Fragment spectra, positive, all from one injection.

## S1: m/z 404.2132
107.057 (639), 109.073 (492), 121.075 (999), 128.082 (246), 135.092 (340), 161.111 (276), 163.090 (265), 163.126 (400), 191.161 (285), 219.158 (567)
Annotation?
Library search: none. Formula: undetermined. Low-mass fragments fit 135.092 C8H11N2+, 128.082 C5H10N3O+. Elutes at 31 s.

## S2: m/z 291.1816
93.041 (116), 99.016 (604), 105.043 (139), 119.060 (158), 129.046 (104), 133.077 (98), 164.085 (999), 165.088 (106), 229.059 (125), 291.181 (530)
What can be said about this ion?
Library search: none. Formula: undetermined. Low-mass fragments fit 119.060 C7H7N2+. Elutes at 110 s.

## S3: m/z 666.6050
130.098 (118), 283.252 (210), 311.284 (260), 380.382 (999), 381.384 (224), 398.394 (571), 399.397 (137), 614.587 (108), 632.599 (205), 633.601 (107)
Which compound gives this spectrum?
Ion formula probably C41H80NO5+. Elutes at 438 s.

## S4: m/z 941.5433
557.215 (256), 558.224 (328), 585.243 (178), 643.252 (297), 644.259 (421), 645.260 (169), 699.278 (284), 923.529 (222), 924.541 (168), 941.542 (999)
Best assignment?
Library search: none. Formula: undetermined. Neutral losses: H2O to 923.529. Elutes at 496 s.

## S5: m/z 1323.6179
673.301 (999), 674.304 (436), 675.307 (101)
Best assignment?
Ion formula probably C76H84N8NaO12+. This ion alone may not settle the call. Much of the strong signal is not assigned to this ion. Elutes at 347 s.

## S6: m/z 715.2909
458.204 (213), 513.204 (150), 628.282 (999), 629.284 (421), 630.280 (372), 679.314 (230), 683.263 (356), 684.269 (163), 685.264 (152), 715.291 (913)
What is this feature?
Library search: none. Formula candidates: C36H47N2O11S+ 0.40. Neutral losses: CH4O to 683.263, HCl to 679.314. Elutes at 403 s.

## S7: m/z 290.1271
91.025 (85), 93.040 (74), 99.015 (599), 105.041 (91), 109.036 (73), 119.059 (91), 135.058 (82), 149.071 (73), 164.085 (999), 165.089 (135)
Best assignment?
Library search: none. Formula: undetermined. Elutes at 35 s.

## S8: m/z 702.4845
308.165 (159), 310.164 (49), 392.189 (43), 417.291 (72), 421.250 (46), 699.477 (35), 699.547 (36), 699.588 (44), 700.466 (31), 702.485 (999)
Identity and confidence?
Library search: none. Formula: undetermined. Elutes at 435 s.

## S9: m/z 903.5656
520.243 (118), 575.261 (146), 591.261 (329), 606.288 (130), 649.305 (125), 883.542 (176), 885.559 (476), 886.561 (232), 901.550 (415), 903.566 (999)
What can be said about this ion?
Ion formula probably C55H75N4O7+. The call may need more than this one scan. Elutes at 509 s.
Peaks: 520.243: C29H34N3O6+; 575.261: C32H37N3O7+•; 591.261: C35H35N4O5+; 649.305: C40H43NO7+•; 903.566: precursor

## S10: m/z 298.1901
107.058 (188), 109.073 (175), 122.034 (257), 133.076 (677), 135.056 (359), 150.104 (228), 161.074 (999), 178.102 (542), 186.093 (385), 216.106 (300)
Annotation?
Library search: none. Formula: undetermined. Low-mass fragments fit 133.076 C8H9N2+. Elutes at 18 s.

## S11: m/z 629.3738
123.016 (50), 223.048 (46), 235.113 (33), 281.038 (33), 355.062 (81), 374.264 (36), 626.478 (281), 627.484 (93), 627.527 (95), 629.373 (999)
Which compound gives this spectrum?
Ion formula probably C38H55NaO4P+. This ion alone may not settle the call. Elutes at 451 s.

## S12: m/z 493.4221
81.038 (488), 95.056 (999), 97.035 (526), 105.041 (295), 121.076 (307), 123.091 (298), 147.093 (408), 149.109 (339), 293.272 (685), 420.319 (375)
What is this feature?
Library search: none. Formula: undetermined. Low-mass fragments fit 121.076 C7H9N2+. Elutes at 414 s.

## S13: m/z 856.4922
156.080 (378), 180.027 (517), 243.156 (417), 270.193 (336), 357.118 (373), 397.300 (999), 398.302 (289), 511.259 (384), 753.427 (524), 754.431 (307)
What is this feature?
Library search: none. Formula: undetermined. Elutes at 132 s.

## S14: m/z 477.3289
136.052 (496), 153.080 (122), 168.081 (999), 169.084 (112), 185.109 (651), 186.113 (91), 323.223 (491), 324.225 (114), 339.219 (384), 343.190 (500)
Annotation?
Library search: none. Formula: undetermined. Low-mass fragments fit 168.081 C12H10N+. Elutes at 84 s.

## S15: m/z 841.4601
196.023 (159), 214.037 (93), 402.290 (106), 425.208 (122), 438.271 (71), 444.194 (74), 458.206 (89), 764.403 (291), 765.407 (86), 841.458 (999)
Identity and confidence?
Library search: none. Formula: undetermined. Elutes at 234 s.

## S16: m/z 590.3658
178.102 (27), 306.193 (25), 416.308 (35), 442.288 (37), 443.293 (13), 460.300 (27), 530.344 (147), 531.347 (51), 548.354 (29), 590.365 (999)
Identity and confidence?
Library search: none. Formula: undetermined. Neutral losses: C2H2O to 548.354, C2H4O2 to 530.344. Elutes at 192 s.

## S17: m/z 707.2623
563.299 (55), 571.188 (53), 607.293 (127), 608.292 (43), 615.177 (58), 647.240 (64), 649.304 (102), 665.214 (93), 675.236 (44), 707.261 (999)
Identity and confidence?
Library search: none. Formula: undetermined. Neutral losses: CH4O to 675.236, C3H6 to 665.214, C2H4O2 to 647.240. Elutes at 396 s.

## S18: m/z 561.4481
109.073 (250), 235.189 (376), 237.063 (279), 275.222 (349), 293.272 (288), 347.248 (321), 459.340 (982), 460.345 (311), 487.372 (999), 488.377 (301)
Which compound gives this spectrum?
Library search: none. Formula: undetermined. Elutes at 416 s.

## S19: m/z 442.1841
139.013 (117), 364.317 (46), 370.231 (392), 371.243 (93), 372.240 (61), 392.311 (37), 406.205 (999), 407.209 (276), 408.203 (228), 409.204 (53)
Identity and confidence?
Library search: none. Formula: undetermined. Neutral losses: HCl to 406.205. Low-mass fragments fit 139.013 C5H3N2O3+. Elutes at 217 s.

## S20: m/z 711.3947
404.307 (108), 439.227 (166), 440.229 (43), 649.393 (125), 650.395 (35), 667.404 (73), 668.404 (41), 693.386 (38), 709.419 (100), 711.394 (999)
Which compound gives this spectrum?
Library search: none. Formula: undetermined. Neutral losses: CO2 to 667.404. Elutes at 267 s.

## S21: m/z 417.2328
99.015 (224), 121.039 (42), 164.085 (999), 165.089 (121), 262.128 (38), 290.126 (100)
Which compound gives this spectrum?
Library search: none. Formula candidates: C22H33N4O2S+ 0.11. Elutes at 122 s.

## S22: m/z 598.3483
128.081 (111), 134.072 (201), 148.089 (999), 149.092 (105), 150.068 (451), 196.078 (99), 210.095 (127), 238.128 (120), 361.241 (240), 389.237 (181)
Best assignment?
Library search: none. Formula: undetermined. Low-mass fragments fit 134.072 C7H8N3+, 128.081 C5H10N3O+. Elutes at 28 s.

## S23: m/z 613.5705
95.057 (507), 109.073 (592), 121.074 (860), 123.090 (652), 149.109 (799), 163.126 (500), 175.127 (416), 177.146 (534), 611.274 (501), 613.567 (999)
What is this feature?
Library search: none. Formula: undetermined. Elutes at 435 s.

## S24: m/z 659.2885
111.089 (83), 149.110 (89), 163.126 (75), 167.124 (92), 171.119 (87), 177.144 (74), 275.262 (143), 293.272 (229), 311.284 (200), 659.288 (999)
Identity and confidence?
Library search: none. Formula: undetermined. Elutes at 294 s.

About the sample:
Organism: Moorena bouillonii
Acquired on: impact HD
Latitude and longitude as deposited: 13.44 N, 144.64 E
Material: cyanobacterial biomass
Shrimp association: shrimp
Extract: dichloromethane-methanol (2:1)
Setting: Guam
Title: Moorena bouillonii extracts
